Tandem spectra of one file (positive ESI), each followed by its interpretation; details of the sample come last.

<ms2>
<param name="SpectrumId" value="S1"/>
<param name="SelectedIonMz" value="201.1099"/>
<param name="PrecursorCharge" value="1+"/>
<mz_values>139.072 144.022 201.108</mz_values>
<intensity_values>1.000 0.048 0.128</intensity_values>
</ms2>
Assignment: Formula candidates: C8H18NaO4+ (63% of fragment height). Elutes at 0.9 min.

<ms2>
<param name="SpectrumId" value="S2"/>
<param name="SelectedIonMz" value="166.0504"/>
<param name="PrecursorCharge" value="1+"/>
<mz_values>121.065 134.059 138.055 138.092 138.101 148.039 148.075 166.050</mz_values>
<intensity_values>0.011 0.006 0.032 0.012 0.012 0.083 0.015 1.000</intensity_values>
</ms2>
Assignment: Ion formula probably C8H8NO3+. (p = 0.89). Elutes at 1.0 min.
Ranked candidates for C8H7NO3 [M+H]+: Formylanthranilic acid, O=CNc1ccccc1C(=O)O (6%); 2-Hydroxy-4H-benzo[1,4]oxazin-3-one, O=C1Nc2ccccc2OC1O (4%); none of these (90%)
Annotated peaks: 138.055 = C7H8NO2+ loss of CO; 148.039 = C8H6NO2+ loss of H2O; 166.050 = precursor

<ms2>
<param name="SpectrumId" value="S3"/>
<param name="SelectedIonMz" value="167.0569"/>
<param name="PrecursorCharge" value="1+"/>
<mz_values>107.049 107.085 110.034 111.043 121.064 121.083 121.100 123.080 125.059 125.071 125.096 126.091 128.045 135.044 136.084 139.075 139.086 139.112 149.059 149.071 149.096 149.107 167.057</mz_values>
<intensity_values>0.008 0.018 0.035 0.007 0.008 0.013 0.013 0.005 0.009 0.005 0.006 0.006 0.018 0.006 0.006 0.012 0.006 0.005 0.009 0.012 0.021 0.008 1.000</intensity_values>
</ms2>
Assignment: Tentatively 1-Methylxanthine, Cn1c(=O)[nH]c2nc[nH]c2c1=O (C6H6N4O2, [M+H]+). Elutes at 1.3 min.

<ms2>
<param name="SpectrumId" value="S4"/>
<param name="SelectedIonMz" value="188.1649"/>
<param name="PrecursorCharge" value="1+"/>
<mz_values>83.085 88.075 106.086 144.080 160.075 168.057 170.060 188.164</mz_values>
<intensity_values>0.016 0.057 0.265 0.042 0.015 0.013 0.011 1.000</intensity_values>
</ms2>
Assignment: Tentatively Cyclohexyldiethanolamine, OCCN(CCO)C1CCCCC1 (C10H21NO2, [M+H]+). Likely class: Organonitrogen compounds. (p = 0.65). Elutes at 1.3 min.
Ranked candidates for C10H21NO2 [M+H]+: Cyclohexyldiethanolamine, OCCN(CCO)C1CCCCC1 (65%); none of these (35%)
Annotated peaks: 83.085 = C6H11+; 88.075 = C4H10NO+; 106.086 = C4H12NO2+ loss of C6H10; 188.164 = precursor

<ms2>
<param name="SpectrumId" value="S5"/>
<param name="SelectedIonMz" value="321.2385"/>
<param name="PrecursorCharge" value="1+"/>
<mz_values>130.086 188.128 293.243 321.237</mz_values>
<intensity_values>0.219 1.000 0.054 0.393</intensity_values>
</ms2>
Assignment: Likely formula C15H32N2O5 ([M+H]+, ion C15H33N2O5+). (p = 0.77). Elutes at 1.8 min.
Annotated peaks: 130.086 = C6H12NO2+; 188.128 = C9H18NO3+; 293.243 = C14H33N2O4+ loss of CO; 321.237 = precursor

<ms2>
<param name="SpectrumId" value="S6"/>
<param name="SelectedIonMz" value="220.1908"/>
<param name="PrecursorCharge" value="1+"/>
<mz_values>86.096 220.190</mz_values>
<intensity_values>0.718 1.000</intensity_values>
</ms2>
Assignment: Likely formula C11H25NO3 ([M+H]+, ion C11H26NO3+). (p = 0.86). Elutes at 2.3 min.
Annotated peaks: 86.096 = C5H12N+; 220.190 = precursor

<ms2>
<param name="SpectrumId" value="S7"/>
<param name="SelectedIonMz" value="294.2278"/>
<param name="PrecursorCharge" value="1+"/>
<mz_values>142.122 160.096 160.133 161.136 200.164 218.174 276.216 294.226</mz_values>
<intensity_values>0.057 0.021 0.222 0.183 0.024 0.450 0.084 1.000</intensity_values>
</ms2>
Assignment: Likely formula C14H31NO5 ([M+H]+, ion C14H32NO5+). (p = 0.87). Elutes at 2.3 min.
Annotated peaks: 142.122 = C8H16NO+; 160.096 = C7H14NO3+; 160.133 = C8H18NO2+; 200.164 = C11H22NO2+ loss of C3H10O3; 218.174 = C11H24NO3+ loss of C3H8O2; 276.216 = C14H30NO4+ loss of H2O; 294.226 = precursor

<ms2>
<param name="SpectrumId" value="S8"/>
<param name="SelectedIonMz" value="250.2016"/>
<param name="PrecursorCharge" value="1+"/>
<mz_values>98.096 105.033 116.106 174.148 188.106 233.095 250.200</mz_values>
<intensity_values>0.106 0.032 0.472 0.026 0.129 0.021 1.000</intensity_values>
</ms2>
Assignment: Likely formula C12H27NO4 ([M+H]+, ion C12H28NO4+). (p = 0.82). Elutes at 2.4 min.
Annotated peaks: 98.096 = C6H12N+; 116.106 = C6H14NO+; 174.148 = C9H20NO2+ loss of C3H8O2; 250.200 = precursor

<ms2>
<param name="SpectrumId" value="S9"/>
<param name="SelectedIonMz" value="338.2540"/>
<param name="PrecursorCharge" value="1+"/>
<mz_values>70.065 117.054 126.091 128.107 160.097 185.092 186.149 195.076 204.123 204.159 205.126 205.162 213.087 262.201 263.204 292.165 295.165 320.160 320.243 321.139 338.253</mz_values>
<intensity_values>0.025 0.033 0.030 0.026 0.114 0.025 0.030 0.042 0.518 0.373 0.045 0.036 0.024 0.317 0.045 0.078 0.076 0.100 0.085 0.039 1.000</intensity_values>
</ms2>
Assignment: Likely formula C16H35NO6 ([M+H]+, ion C16H36NO6+). (p = 0.84). Elutes at 2.8 min.
Annotated peaks: 70.065 = C4H8N+; 117.054 = C5H9O3+; 126.091 = C7H12NO+; 128.107 = C7H14NO+; 160.097 = C7H14NO3+; 204.159 = C10H22NO3+; 262.201 = C13H28NO4+ loss of C3H8O2; 320.243 = C16H34NO5+ loss of H2O; 338.253 = precursor

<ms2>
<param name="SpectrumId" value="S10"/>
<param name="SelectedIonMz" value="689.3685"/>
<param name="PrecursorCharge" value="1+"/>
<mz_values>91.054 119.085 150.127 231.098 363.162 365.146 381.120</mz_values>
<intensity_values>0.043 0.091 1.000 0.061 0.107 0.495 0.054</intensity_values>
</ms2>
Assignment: Small ions: 150.127 C10H16N+, 119.085 C9H11+. Elutes at 2.9 min.

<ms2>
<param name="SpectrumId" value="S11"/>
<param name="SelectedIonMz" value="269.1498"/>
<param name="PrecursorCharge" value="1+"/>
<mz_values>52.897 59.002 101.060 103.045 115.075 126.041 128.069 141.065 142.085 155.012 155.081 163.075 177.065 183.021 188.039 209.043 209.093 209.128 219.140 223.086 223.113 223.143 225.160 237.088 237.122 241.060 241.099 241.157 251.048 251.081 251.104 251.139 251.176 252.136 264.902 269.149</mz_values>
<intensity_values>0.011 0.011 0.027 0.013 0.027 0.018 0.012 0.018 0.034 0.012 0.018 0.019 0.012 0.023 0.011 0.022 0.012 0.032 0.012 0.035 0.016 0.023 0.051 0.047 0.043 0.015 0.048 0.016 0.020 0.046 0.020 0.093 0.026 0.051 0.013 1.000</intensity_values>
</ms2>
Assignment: Likely formula C13H20N2O4 ([M+H]+, ion C13H21N2O4+). Elutes at 3.2 min.

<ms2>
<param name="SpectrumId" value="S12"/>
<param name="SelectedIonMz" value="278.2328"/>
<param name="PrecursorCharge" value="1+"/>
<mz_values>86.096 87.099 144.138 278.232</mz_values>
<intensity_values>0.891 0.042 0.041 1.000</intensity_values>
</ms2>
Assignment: Ion formula probably C14H32NO4+. (p = 0.68). Elutes at 3.3 min.
Annotated peaks: 86.096 = C5H12N+; 144.138 = C8H18NO+; 278.232 = precursor

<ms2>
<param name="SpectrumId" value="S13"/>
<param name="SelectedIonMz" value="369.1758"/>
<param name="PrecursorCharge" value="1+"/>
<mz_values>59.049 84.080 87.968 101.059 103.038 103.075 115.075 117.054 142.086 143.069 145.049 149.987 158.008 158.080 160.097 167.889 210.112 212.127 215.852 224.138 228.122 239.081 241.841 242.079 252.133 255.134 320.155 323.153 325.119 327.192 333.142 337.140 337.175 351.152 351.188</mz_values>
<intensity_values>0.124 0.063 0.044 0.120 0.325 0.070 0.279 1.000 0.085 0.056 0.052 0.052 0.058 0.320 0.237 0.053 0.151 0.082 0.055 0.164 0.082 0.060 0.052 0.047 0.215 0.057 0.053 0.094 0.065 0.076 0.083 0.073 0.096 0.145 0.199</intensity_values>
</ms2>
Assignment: Likely formula C15H28O10 ([M+H]+, ion C15H29O10+). (p = 0.80). Elutes at 3.7 min.
Ranked candidates for C15H28O10 [M+H]+: COC(=O)COCCOCCOCCOCCOCCOCC(=O)O (20%); none of these (80%)
Annotated peaks: 59.049 = C3H7O+; 101.059 = C5H9O2+; 103.038 = C4H7O3+; 103.075 = C5H11O2+; 115.075 = C6H11O2+; 117.054 = C5H9O3+; 143.069 = C7H11O3+; 145.049 = C6H9O4+

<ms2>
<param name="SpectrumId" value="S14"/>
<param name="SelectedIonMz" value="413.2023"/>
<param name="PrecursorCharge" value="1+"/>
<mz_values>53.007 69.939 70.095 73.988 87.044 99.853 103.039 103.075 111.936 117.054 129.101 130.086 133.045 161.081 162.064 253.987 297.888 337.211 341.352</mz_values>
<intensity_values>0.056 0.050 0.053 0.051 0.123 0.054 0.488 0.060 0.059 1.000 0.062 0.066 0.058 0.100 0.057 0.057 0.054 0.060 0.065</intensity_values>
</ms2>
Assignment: Ion formula probably C17H33O11+. A better scan would help confirm this. (p = 0.82). Elutes at 4.0 min.
Ranked candidates for C17H32O11 [M+H]+: COC(=O)COCCOCCOCCOCCOCCOCCOCC(=O)O (10%); none of these (90%)
Annotated peaks: 87.044 = C4H7O2+; 103.039 = C4H7O3+; 103.075 = C5H11O2+; 117.054 = C5H9O3+; 161.081 = C7H13O4+

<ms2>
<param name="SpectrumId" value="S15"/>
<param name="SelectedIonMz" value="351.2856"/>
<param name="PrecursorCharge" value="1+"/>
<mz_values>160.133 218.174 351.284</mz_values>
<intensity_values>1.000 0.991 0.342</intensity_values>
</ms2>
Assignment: [M+H]+ of C17H38N2O5; a weak lead is CC(O)COC(C)CN(CCN(CC(C)O)CC(C)O)CC(C)O or something close to it. (p = 0.52). Elutes at 4.2 min.
Ranked candidates for C17H38N2O5 [M+H]+: CC(O)COC(C)CN(CCN(CC(C)O)CC(C)O)CC(C)O (37%); none of these (63%)
Annotated peaks: 160.133 = C8H18NO2+; 218.174 = C11H24NO3+; 351.284 = precursor

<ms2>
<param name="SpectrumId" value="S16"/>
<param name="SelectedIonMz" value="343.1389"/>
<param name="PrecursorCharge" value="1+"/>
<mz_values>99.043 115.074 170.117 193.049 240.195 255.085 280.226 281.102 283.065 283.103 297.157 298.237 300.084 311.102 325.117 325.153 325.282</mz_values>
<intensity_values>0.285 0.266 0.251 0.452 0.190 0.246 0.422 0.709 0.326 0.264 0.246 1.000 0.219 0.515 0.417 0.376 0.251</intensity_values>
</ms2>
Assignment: Composition C16H23O8+; not identified further. A better scan would help confirm this. Elutes at 4.6 min.

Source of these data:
Source given for the study: environmental samples
Mass spectrometer: LTQ Orbitrap Elite
Material: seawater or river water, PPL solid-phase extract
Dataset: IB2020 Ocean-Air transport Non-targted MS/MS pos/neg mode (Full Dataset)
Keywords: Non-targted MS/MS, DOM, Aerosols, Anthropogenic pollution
